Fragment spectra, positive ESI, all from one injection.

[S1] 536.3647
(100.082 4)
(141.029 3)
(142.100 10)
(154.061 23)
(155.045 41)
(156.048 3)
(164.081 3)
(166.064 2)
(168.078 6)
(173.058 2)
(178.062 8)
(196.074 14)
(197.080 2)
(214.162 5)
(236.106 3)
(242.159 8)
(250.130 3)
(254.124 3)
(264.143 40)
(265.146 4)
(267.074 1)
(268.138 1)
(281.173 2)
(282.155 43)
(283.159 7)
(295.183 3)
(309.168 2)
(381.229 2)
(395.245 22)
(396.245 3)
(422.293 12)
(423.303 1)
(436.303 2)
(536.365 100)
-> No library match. Formula: undetermined. By mass alone: 155.045 C6H7N2O3+, 154.061 C6H8N3O2+, 141.029 C5H5N2O3+. It comes off at 1.0 min.

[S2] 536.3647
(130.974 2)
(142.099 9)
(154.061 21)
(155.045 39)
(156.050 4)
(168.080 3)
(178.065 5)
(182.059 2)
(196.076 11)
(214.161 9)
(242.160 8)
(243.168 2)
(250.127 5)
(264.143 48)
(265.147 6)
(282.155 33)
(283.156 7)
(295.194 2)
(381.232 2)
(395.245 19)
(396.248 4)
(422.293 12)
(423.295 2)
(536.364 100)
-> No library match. Formula: undetermined. By mass alone: 155.045 C6H7N2O3+, 154.061 C6H8N3O2+. It comes off at 1.1 min.

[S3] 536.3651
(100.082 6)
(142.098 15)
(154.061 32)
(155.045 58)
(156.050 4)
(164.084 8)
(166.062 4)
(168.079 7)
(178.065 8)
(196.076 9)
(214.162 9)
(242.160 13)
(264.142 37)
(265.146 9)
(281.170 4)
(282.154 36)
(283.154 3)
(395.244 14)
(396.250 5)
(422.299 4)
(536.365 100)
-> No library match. Formula: undetermined. By mass alone: 155.045 C6H7N2O3+, 154.061 C6H8N3O2+. It comes off at 1.1 min.

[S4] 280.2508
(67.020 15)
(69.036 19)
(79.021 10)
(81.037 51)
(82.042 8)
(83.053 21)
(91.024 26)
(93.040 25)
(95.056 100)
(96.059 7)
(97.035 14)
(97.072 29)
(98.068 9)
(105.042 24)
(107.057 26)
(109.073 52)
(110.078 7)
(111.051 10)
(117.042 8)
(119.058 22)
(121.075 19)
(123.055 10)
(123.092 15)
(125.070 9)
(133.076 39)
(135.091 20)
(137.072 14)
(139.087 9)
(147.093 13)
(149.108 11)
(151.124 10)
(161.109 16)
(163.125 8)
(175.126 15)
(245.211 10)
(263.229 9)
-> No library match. Formula: undetermined. It comes off at 1.6 min.

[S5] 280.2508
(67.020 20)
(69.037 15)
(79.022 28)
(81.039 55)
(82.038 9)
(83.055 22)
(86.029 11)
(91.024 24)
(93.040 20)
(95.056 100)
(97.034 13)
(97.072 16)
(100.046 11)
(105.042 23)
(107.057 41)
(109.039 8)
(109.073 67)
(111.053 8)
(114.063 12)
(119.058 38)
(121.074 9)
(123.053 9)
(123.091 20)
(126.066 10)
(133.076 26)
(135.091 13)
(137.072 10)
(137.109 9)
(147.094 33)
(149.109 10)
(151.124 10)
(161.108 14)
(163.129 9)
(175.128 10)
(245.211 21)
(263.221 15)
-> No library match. Formula: undetermined. By mass alone: 123.091 C7H11N2+. It comes off at 1.6 min.

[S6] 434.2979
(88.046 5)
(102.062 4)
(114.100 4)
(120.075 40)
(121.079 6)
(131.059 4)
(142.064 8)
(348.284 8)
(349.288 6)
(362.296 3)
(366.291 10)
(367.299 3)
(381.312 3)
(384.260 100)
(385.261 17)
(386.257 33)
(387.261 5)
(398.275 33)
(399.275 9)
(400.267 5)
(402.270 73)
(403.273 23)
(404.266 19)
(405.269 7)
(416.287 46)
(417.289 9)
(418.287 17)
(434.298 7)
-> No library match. Formula: undetermined. Precursor loses H2O to 416.287, CH4O to 402.270. It comes off at 1.7 min.

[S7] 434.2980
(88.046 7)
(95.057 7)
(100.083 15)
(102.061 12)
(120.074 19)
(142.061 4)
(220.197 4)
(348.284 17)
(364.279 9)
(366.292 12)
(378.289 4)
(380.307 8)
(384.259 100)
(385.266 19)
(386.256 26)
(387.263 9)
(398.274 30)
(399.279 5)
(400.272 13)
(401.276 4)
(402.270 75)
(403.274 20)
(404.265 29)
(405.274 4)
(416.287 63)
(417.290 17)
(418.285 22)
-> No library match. Formula: undetermined. Precursor loses H2O to 416.287, CH4O to 402.270. It comes off at 1.7 min.

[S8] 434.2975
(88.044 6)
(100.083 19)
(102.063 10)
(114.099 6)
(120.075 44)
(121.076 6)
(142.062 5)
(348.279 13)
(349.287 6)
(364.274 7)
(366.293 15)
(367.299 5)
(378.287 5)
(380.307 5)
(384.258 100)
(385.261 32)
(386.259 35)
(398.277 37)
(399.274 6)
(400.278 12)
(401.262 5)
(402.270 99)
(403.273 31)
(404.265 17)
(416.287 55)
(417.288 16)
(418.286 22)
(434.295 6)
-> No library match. Formula: undetermined. Precursor loses H2O to 416.287, CH4O to 402.270, 2 H2O to 398.277. It comes off at 1.7 min.

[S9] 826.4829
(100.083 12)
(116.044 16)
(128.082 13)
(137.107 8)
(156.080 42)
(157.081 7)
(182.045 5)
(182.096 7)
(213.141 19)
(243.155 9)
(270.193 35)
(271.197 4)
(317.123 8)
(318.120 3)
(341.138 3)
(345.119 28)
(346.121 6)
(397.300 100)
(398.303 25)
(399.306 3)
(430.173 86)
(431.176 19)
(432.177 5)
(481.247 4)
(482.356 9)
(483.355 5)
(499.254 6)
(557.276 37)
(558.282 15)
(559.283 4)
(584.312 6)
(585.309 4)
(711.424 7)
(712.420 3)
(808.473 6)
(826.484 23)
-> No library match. Formula: undetermined. By mass alone: 156.080 C11H10N+, 137.107 C8H13N2+, 128.082 C5H10N3O+. It comes off at 2.4 min.

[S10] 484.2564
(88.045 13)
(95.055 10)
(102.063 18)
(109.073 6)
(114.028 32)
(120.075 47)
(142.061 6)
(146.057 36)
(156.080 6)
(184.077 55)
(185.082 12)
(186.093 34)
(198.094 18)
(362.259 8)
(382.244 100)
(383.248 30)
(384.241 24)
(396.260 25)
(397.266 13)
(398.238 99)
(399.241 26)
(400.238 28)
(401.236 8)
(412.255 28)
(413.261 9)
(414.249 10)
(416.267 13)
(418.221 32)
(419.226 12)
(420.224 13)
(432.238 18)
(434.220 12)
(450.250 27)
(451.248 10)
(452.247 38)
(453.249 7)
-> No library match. Formula: undetermined. By mass alone: 156.080 C11H10N+, 142.061 C5H8N3O2+. It comes off at 2.7 min.

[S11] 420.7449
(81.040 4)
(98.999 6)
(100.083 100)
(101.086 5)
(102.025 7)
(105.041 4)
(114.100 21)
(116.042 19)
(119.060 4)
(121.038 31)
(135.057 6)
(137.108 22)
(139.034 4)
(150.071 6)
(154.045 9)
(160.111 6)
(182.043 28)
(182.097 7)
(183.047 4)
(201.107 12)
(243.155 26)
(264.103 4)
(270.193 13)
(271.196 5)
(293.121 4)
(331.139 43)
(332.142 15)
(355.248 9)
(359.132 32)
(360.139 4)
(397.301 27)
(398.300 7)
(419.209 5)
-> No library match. Formula: undetermined. By mass alone: 160.111 C11H14N+, 137.108 C8H13N2+. It comes off at 3.3 min.

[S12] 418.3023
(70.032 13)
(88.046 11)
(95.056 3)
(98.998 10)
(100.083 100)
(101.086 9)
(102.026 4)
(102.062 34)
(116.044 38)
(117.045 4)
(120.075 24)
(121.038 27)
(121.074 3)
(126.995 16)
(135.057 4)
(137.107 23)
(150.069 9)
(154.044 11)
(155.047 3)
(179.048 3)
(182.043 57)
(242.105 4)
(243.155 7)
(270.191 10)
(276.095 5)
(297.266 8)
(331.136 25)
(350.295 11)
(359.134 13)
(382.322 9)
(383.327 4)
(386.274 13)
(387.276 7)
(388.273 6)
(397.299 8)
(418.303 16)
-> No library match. Formula: undetermined. Precursor loses CH4O to 386.274. By mass alone: 137.107 C8H13N2+. It comes off at 3.4 min.

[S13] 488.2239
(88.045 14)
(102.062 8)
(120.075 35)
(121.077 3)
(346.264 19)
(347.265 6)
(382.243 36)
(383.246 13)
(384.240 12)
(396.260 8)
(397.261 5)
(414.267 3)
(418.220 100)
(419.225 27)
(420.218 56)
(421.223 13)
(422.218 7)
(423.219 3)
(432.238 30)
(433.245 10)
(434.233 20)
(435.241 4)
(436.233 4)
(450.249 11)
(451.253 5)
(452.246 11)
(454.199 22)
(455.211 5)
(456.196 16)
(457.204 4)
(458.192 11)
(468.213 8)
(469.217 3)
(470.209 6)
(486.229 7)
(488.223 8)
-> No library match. Formula: undetermined. Precursor loses CH4O to 456.196, HCl to 452.246. It comes off at 3.7 min.

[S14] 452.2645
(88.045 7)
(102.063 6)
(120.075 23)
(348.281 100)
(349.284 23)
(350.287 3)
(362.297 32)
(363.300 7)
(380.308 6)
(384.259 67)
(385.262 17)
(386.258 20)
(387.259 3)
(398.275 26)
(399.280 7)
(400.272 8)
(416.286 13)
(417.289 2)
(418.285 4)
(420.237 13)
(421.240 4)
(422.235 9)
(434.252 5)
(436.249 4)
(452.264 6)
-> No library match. Formula: undetermined. Precursor loses CH4O to 420.237, HCl to 416.286. It comes off at 3.8 min.

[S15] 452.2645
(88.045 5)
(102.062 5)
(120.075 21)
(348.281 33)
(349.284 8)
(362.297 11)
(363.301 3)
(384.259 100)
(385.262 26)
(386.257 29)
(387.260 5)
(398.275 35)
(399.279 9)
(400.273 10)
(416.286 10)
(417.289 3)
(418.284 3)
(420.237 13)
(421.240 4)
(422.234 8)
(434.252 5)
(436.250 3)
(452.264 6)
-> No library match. Formula: undetermined. Precursor loses CH4O to 420.237, HCl to 416.286. It comes off at 3.8 min.

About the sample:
Organism or sample type: Moorena bouillonii
MS platform: impact HD
Extract: dichloromethane-methanol (2:1)
Latitude and longitude as deposited: 16.85 N, 112.35 E
Shrimp association: shrimp
Setting: Paracel Islands
Material: cyanobacterial biomass
Project: Moorena bouillonii extracts
Repository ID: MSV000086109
